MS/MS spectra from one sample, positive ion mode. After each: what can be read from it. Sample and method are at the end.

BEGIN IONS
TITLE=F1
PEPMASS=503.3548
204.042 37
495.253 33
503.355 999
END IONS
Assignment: Best ion formula, uncertain: C27H51O8+. Another ion of the same compound would help confirm this. Elutes at 493 s.

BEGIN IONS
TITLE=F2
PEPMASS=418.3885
162.109 94
166.106 139 C6H16NO4+
283.263 194
315.218 101
326.342 636 C21H44NO+ loss of C3H8O3
327.341 138
338.338 101 C22H44NO+ loss of C2H8O3
370.368 150 C23H48NO2+ loss of CH4O2
400.384 71
418.387 999 C24H52NO4+ (precursor)
END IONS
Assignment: Best ion formula, uncertain: C24H52NO4+. Another ion of the same compound would help confirm this. Confidence 0.57. Elutes at 514 s.

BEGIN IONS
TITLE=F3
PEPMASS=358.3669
216.231 44 C13H30NO+
314.336 80
340.354 168 C22H46NO+ loss of H2O
356.388 93
358.367 999 C22H48NO2+ (precursor)
END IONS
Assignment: Best ion formula, uncertain: C22H48NO2+. Confidence 0.88. Elutes at 515 s.

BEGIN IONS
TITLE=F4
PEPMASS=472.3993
109.096 23
127.115 26
133.085 46
171.137 906 C10H19O2+
172.139 133
199.168 49 C12H23O2+
227.200 999 C14H27O2+
228.204 258
229.209 28
472.396 106 C27H54NO5+ (precursor)
END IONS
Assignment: Best ion formula, uncertain: C27H54NO5+. Confidence 0.60. Elutes at 528 s.

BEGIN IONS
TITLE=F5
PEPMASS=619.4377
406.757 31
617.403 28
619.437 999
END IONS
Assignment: Composition C31H64NaO10+; not identified further. Another ion of the same compound would help confirm this. Elutes at 536 s.

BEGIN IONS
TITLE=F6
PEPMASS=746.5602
133.085 999 C6H13O3+
177.110 809
183.208 234
221.139 178 C10H21O5+
227.237 152 C15H31O+
265.162 151
271.259 224
315.287 190 C19H39O3+
729.533 370 C37H77O13+ loss of NH3
746.564 468 C37H80NO13+ (precursor)
END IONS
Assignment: Best ion formula, uncertain: C37H80NO13+. Confidence 0.53. Elutes at 538 s.
Chance of each structure for C37H76O13 [M+NH4]+: CCCCCCCCCCCCCOCCOCCOCCOCCOCCOCCOCCOCCOCCOCCOCCOCCO (0.28); CC(C)CCCCCCCCCCOCCOCCOCCOCCOCCOCCOCCOCCOCCOCCOCCOCCO (0.04); CCCCCCC(CCCCC)COCCOCCOCCOCCOCCOCCOCCOCCOCCOCCOCCOCCO (0.03); something else (0.65)

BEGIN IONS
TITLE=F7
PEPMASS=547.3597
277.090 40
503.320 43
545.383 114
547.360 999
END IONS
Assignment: Best ion formula, uncertain: C27H56KO8+. Another ion of the same compound would help confirm this. Elutes at 548 s.

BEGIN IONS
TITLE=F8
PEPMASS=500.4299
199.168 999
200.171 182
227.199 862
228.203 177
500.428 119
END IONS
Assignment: Tentative formulas, best first: C29H58NO5+, score 0.65. Under C29H58NO5+: peaks explained: 227.199 C14H27O2+, 199.168 C12H23O2+. Elutes at 565 s.

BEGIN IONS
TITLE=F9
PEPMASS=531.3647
199.166 36
227.199 999 C14H27O2+
228.203 315
229.207 32
255.226 21
528.457 33
529.356 30
529.463 77
531.367 313 C27H56KO7+ (precursor)
END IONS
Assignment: Tentatively CCCCCCCCCCCCCCCOCCOCCOCCOCCOCCOCCO or a related isomer (C27H56O7, [M+K]+). Class: Organooxygen compounds. Another ion of the same compound would help confirm this. Confidence 0.52. Elutes at 605 s.

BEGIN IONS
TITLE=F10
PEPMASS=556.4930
199.168 45 C12H23O2+
227.199 940 C14H27O2+
228.202 118
229.204 39
255.230 999 C16H31O2+
256.233 200
283.262 49 C18H35O2+
554.370 110
554.873 65
556.491 205 C33H66NO5+ (precursor)
END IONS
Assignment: Best ion formula, uncertain: C33H66NO5+. Confidence 0.51. Elutes at 654 s.

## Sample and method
Organism listed for the study: Homo sapiens
Instrument: maXis
Health: asthma
Material: child mattress dust
Title: Mattress Dust
MassIVE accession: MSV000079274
